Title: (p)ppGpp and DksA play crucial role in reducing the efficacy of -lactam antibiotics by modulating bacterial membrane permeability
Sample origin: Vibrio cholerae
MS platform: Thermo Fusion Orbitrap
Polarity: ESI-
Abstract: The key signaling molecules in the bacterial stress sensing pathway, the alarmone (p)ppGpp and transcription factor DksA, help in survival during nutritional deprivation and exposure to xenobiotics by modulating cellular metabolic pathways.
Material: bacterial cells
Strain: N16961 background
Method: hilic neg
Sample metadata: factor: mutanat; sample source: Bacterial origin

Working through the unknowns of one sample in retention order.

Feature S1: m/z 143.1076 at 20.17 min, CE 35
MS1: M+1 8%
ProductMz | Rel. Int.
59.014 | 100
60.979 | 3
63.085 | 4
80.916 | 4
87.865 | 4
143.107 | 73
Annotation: Likely formula C8H16O2 ([M-H]-, ion C8H15O2-). (p = 0.79).
Fragment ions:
59.014 = C2H3O2-
143.107 = precursor
Chance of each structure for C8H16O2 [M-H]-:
0.25 Hexyl acetate, CCCCCCOC(C)=O
0.75 something else

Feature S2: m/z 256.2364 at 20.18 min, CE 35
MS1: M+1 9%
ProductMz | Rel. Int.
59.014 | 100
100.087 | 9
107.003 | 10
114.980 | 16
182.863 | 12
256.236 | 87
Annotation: Likely formula C16H32O2 ([M-H]-, ion C16H31O2-). What was isolated is the M+1 isotope of that ion. (p = 0.81)

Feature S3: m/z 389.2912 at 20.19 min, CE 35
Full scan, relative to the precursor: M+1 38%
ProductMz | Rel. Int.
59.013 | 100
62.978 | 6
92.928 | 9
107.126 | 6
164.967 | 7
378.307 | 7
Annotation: Best ion formula, uncertain: C21H41O6-. (p = 0.65).
Fragment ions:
59.013 = C2H3O2-

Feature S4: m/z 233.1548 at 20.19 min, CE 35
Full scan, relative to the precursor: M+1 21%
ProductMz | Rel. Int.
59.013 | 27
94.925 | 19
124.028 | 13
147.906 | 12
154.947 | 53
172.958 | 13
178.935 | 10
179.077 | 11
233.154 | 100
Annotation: Best ion formula, uncertain: C15H21O2-. This scan alone may not settle the call. Much of the strong signal is not assigned to this ion.

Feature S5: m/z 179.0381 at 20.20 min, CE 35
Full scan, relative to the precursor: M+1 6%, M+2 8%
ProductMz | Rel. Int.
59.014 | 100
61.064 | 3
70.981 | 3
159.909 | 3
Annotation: Likely formula C6H12O4S ([M-H]-, ion C6H11O4S-). This scan alone may not settle the call. (p = 0.84).
Fragment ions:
59.014 = C2H3O2-

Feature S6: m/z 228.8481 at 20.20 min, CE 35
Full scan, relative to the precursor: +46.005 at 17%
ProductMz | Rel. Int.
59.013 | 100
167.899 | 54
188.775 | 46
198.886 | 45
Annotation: Reads as inorganic or metal-containing ion. (p = 0.65)

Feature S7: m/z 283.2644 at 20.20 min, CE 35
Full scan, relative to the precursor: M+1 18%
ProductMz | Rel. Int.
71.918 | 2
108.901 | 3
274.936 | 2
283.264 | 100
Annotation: Best ion formula, uncertain: C18H35O2-.

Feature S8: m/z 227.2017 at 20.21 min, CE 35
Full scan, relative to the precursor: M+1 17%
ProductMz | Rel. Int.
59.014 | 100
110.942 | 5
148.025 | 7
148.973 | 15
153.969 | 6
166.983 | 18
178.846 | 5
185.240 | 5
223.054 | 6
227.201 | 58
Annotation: Likely formula C14H28O2 ([M-H]-, ion C14H27O2-). This scan alone may not settle the call. (p = 0.70).
Fragment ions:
59.014 = C2H3O2-
227.201 = precursor
Chance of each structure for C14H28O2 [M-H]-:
0.22 Dodecyl acetate, CCCCCCCCCCCCOC(C)=O
0.78 something else
